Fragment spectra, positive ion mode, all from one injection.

MsmsSpectrum(spectrum="S1", precursor_mz=205.0837, z="1+", mz=[205.0837, 147.0417, 169.0860, 188.0708, 163.9404, 151.0755, 181.9501, 123.0805, 128.9508, 146.0599, 139.9822, 133.0651, 127.0753, 81.0701], intensity=[100, 89, 17, 15, 12, 12, 10, 9, 8, 7, 6, 6, 6, 5], assignment=["C10H14NaO3+ (precursor)", "C7H8NaO2+ loss of C3H6O", "C9H13O3+ loss of CHNa", "", "", "C9H11O2+ loss of CH3NaO", "", "", "", "", "", "C9H9O+ loss of CH5NaO2", "C7H11O2+ loss of C3H3NaO", "C6H9+ loss of C4H5NaO3"])
Assignment: Ion formula probably C10H14NaO3+. tR 1.3 min.

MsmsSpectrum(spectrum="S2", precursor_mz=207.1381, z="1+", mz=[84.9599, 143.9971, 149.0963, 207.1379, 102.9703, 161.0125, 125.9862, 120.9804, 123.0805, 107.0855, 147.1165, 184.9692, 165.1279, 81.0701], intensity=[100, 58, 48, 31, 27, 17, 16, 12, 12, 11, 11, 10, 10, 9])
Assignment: Ion formula C13H19O2+; adduct and structure open. Much of the strong signal is not assigned to this ion. tR 1.4 min.

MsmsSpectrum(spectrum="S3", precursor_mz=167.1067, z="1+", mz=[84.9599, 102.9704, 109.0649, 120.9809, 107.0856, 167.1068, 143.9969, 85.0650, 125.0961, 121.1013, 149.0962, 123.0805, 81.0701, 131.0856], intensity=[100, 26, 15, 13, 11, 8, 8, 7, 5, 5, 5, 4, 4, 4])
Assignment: Ion C10H15O2+, likely [M+H]+ of C10H14O2; structure open. Much of the strong signal is not assigned to this ion. tR 1.3 min.

MsmsSpectrum(spectrum="S4", precursor_mz=253.1055, z="1+", mz=[253.1048, 193.0840, 229.0387, 213.0435, 231.0543, 109.0649, 235.0954, 84.9598, 95.0490, 247.0490, 123.0804, 95.0856, 81.0700, 203.0590], intensity=[100, 50, 13, 10, 8, 7, 7, 7, 4, 4, 4, 3, 3, 3], assignment=["C11H18NaO5+ (precursor)", "C9H14NaO3+ loss of C2H4O2", "", "", "", "C7H9O+ loss of C4H9NaO4", "C11H16NaO4+ loss of H2O", "", "C6H7O+ loss of C5H11NaO4", "", "", "C7H11+ loss of C4H7NaO5", "C6H9+ loss of C5H9NaO5", ""])
Assignment: Ion formula probably C11H18NaO5+. tR 1.3 min.

MsmsSpectrum(spectrum="S5", precursor_mz=199.0953, z="1+", mz=[181.0861, 95.0493, 140.0469, 121.0648, 199.0946, 93.0700, 74.0968, 139.0755, 135.0805, 99.0442, 128.9509, 153.0911, 163.0756, 146.9615], intensity=[100, 38, 26, 25, 25, 25, 21, 18, 16, 16, 16, 16, 13, 13], assignment=["C10H13O3+ loss of H2O", "C6H7O+ loss of C4H8O3", "C7H8O3+•", "C8H9O+ loss of C2H6O3", "C10H15O4+ (precursor)", "C7H9+ loss of C3H6O4", "", "C8H11O2+ loss of C2H4O2", "C9H11O+ loss of CH2O2 + H2O", "C5H7O2+ loss of C5H8O2", "", "C9H13O2+ loss of CH2O2", "C10H11O2+ loss of 2 H2O", ""])
Assignment: Ion C10H15O4+, likely [M+H]+ of C10H14O4; structure open. tR 1.4 min.

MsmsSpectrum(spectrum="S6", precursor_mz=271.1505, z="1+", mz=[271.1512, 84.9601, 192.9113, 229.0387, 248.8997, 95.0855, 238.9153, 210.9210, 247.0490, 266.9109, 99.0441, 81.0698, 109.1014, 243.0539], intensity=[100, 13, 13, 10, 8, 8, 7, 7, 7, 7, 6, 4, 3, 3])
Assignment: Ion formula probably C12H24NaO5+. tR 1.4 min.

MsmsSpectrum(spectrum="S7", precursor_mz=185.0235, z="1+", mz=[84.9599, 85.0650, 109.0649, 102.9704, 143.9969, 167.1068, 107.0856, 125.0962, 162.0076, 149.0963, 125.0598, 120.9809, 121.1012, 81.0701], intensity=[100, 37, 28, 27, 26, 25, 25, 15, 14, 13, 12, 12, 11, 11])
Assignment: Probably not a sample metabolite as such: calcium adduct ion, CaC6H8N3Na+. A better scan would help confirm this. tR 1.2 min.

MsmsSpectrum(spectrum="S8", precursor_mz=485.3572, z="1+", mz=[485.3599, 102.0915, 184.1697, 283.1505, 225.1116, 140.0684, 283.1199, 387.2498, 356.2173, 62.9084], intensity=[100, 96, 47, 44, 39, 23, 7, 6, 6, 6], assignment=["C26H49N2O6+ (precursor)", "C5H12NO+", "C11H22NO+", "", "C12H17O4+", "", "", "C19H35N2O6+ loss of C7H14", "", ""])
Assignment: [M+H]+ of C26H48N2O6; a weak lead is CC1(C)CC(OC(=O)CCC(=O)OC2CC(C)(C)N(CCO)C(C)(C)C2)CC(C)(C)N1CCO or something close to it. tR 1.3 min.
Ranked candidates for C26H48N2O6 [M+H]+: CC1(C)CC(OC(=O)CCC(=O)OC2CC(C)(C)N(CCO)C(C)(C)C2)CC(C)(C)N1CCO (0.39); CCON1C(C)(C)CC(OC(=O)CCC(=O)OC2CC(C)(C)N(OCC)C(C)(C)C2)CC1(C)C (0.06); none of these (0.55)

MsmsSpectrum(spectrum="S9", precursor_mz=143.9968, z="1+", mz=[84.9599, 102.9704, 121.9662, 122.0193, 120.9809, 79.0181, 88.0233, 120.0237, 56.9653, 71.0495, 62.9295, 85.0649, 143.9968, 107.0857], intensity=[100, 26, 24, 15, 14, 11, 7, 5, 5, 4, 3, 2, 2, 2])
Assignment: Reads as inorganic or metal-containing ion. tR 1.3 min.

MsmsSpectrum(spectrum="S10", precursor_mz=157.0860, z="1+", mz=[97.0649, 125.0026, 111.0805, 139.0754, 93.0700, 69.0703, 106.9920, 57.0340, 97.0077, 157.0861, 95.0856, 56.9653, 121.0647, 99.0441], intensity=[100, 52, 42, 36, 32, 25, 22, 20, 19, 16, 13, 13, 10, 9], assignment=["C6H9O+ loss of C2H4O2", "", "C7H11O+ loss of CH2O2", "C8H11O2+ loss of H2O", "C7H9+ loss of CH2O2 + H2O", "C5H9+ loss of C3H4O3", "", "C3H5O+ loss of C5H8O2", "", "C8H13O3+ (precursor)", "C7H11+ loss of CH2O3", "", "C8H9O+ loss of 2 H2O", "C5H7O2+ loss of C3H6O"])
Assignment: Ion C8H13O3+, likely [M+H]+ of C8H12O3; structure open. tR 1.3 min.
Ranked candidates for C8H12O3 [M+H]+: 6-(2-oxopropyl)oxan-2-one, CC(=O)CC1CCCC(=O)O1 (0.14); 5-butanoyloxolan-2-one, CCCC(=O)C1CCC(=O)O1 (0.08); 3-(3-oxobutyl)oxolan-2-one, CC(=O)CCC1CCOC1=O (0.04); none of these (0.74)

MsmsSpectrum(spectrum="S11", precursor_mz=204.1596, z="1+", mz=[123.0805, 151.0756, 169.0861, 95.0854, 187.0964, 139.9821, 141.0909, 81.0700, 163.9400, 145.0649, 84.9598, 127.0753, 109.0649, 107.0854], intensity=[100, 65, 45, 33, 28, 28, 23, 22, 20, 17, 16, 16, 15, 14], assignment=["", "", "", "C7H11+ loss of C3H11NO3", "", "", "C8H13O2+ loss of C2H9NO", "C6H9+ loss of C4H13NO3", "", "", "", "C7H11O2+ loss of C3H11NO", "C7H9O+ loss of C3H13NO2", "C8H11+ loss of C2H11NO3"])
Assignment: Ion C10H22NO3+, likely [M+NH4]+ of C10H18O3; structure open. tR 1.5 min.

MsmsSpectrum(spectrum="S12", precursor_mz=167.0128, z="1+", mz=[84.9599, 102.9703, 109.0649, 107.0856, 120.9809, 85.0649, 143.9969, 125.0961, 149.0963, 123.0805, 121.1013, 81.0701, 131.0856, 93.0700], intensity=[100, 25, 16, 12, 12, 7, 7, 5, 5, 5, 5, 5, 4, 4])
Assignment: Probably not a sample metabolite as such: calcium adduct ion, CaC5H7N2O2+. tR 1.3 min.

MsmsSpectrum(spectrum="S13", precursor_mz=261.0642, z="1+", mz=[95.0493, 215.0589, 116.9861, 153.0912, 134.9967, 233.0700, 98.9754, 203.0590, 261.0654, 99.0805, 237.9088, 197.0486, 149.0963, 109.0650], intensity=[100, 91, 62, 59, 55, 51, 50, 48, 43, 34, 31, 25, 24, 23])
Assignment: Probably not a sample metabolite as such: calcium adduct ion, CaC9H17O6+. tR 1.3 min.

MsmsSpectrum(spectrum="S14", precursor_mz=209.1177, z="1+", mz=[84.9599, 151.0755, 109.0649, 155.1070, 149.0964, 149.0598, 99.0441, 143.9970, 123.0807, 177.0546, 121.1009, 107.0856, 121.0650, 191.1068], intensity=[100, 71, 70, 67, 61, 43, 42, 40, 33, 32, 31, 27, 27, 27], assignment=["", "C9H11O2+ loss of C3H6O", "C7H9O+ loss of C5H8O2", "C9H15O2+ loss of C3H2O", "C10H13O+ loss of C2H4O2", "C9H9O2+ loss of C3H8O", "C5H7O2+ loss of C7H10O", "", "", "", "", "C8H11+ loss of C4H6O3", "C8H9O+ loss of C4H8O2", "C12H15O2+ loss of H2O"])
Assignment: Ion formula C12H17O3+; adduct and structure open. tR 1.4 min.

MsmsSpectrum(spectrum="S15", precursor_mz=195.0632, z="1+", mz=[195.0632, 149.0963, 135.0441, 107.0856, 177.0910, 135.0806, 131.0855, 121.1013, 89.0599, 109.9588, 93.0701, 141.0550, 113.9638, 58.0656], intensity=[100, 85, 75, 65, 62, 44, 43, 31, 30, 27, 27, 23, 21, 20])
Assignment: Low-mass fragments fit 141.0550 C7H9O3+, 93.0701 C7H9+, 89.0599 C4H9O2+, 58.0656 C3H8N+. tR 1.4 min.

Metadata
Organism: Homo sapiens
Acquired on: Q Exactive
Clinical group: healthy
Method: C18 positive ESI, Q Exactive
Extract: ethanol-water (9:1)
Material: nasal cavity
Data set: Amerindians UrbanizationGradient
Tags: feces, urine, skin, urban
Repository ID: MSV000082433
